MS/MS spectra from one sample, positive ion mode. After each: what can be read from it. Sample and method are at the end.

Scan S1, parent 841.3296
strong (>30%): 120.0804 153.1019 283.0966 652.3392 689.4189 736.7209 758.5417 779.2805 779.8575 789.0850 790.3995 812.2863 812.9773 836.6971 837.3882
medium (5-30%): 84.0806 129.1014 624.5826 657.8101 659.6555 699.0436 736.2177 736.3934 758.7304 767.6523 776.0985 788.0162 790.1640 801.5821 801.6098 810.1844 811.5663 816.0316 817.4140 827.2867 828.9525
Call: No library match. No confident formula. The spectrum may be mixed. RT 589 s. Collision energy 15.

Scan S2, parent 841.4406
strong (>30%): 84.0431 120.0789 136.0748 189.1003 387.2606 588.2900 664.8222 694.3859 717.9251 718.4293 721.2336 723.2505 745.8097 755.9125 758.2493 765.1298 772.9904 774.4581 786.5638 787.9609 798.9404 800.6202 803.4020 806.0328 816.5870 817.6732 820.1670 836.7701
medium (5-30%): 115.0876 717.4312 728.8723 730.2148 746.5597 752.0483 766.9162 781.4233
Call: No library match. No confident formula. The spectrum may be mixed. RT 593 s. Collision energy 15.

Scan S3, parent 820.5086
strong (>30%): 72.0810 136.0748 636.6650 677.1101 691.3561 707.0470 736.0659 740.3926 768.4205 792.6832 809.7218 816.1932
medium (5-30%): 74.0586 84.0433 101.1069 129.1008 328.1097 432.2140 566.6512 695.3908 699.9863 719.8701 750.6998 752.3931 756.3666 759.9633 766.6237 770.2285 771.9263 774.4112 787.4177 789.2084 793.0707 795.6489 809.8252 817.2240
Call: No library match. No confident formula. The spectrum may be mixed. RT 565 s. Collision energy 15.

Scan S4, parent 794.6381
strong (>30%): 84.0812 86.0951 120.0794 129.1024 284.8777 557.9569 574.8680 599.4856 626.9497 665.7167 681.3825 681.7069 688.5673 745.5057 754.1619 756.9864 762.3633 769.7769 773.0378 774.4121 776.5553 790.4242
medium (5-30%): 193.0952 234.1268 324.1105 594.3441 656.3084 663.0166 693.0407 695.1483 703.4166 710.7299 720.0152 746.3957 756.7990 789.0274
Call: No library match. No confident formula. The spectrum may be mixed. RT 585 s. Collision energy 15.

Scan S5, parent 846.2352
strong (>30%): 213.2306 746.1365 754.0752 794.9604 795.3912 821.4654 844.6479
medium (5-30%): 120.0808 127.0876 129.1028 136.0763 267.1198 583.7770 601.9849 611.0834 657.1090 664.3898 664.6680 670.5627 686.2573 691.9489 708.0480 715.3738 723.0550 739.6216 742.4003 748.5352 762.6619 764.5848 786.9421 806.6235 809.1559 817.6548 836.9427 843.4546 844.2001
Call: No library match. No confident formula. The spectrum may be mixed. RT 579 s. Collision energy 15.

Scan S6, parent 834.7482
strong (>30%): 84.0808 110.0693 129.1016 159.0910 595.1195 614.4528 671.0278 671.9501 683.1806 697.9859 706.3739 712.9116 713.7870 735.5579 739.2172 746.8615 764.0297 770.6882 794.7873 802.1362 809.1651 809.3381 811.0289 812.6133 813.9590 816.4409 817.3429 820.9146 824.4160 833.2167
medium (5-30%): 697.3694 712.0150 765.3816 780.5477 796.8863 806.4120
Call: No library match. No confident formula. The spectrum may be mixed. RT 567 s. Collision energy 15.

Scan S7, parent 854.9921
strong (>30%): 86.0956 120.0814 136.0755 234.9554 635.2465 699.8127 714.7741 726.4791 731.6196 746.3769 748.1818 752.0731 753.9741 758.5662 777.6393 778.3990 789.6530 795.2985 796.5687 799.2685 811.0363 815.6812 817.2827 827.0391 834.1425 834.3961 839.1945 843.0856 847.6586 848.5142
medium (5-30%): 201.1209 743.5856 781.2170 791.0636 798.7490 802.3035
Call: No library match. No confident formula. The spectrum may be mixed. RT 574 s. Collision energy 15.

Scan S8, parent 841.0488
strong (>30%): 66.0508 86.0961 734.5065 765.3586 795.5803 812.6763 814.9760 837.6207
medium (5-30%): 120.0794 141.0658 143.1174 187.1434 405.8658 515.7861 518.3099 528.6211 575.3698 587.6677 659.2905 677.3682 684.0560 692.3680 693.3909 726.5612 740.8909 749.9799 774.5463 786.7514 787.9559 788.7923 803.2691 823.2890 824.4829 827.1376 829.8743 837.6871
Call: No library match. No confident formula. The spectrum may be mixed. RT 587 s. Collision energy 15.

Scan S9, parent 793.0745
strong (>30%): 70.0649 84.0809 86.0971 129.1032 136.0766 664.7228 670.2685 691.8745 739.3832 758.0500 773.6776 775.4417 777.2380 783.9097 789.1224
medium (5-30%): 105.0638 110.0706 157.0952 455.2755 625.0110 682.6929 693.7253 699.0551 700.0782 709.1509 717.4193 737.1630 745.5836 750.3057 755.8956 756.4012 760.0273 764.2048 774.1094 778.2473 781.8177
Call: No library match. No confident formula. The spectrum may be mixed. RT 573 s. Collision energy 15.

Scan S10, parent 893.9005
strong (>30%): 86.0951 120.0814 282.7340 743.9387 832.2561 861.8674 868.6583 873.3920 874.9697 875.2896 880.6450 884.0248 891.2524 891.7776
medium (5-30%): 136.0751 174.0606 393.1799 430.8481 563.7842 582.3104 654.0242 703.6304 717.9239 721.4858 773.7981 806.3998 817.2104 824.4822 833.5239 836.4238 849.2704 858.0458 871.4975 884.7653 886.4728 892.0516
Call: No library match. No confident formula. Losses from the precursor: CH4O to 861.8674. The spectrum may be mixed. RT 588 s. Collision energy 15.

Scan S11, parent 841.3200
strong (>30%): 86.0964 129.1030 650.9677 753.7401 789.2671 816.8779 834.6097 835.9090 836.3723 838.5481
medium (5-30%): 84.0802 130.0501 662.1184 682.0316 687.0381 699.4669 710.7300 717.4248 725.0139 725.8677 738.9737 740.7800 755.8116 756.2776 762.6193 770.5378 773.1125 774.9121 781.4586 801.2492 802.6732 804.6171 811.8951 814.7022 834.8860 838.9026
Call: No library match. No confident formula. The spectrum may be mixed. RT 577 s. Collision energy 15.

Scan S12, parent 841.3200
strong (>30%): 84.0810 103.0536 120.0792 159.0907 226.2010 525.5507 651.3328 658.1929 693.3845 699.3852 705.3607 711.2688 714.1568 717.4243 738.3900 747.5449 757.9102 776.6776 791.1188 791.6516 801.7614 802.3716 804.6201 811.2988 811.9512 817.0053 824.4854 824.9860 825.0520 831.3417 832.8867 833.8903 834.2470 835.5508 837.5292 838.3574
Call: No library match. No confident formula. The spectrum may be mixed. RT 576 s. Collision energy 15.

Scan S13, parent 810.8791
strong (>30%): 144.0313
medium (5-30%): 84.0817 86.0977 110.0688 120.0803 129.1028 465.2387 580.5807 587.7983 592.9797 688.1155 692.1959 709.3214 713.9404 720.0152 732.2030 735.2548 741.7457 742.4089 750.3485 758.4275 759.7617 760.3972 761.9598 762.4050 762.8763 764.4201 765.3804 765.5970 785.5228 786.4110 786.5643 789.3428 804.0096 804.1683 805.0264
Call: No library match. No confident formula. The spectrum may be mixed. RT 569 s. Collision energy 15.

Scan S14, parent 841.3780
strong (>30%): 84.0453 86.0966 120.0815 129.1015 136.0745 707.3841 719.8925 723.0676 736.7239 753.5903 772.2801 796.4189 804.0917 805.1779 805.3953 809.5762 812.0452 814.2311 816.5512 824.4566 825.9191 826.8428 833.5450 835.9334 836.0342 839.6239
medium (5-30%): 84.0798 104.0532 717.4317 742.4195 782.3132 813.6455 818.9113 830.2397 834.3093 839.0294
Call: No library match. No confident formula. Losses from the precursor: HCl to 805.3953. The spectrum may be mixed. RT 571 s. Collision energy 15.

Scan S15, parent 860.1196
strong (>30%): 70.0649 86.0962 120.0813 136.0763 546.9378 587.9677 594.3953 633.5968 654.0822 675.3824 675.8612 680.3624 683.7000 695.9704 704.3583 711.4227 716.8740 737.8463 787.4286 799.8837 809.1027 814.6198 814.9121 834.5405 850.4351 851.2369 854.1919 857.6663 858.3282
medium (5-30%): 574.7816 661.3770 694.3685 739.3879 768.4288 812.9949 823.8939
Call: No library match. No confident formula. The spectrum may be mixed. RT 581 s. Collision energy 15.

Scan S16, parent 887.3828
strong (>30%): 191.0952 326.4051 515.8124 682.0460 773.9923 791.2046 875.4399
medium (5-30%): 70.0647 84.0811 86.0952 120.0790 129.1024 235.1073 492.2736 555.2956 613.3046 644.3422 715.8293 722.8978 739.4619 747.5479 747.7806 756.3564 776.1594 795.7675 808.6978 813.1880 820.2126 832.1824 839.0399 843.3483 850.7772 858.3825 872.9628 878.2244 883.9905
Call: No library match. No confident formula. The spectrum may be mixed. RT 593 s. Collision energy 15.

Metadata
Acquired on: Waters SYNAPT G2-S
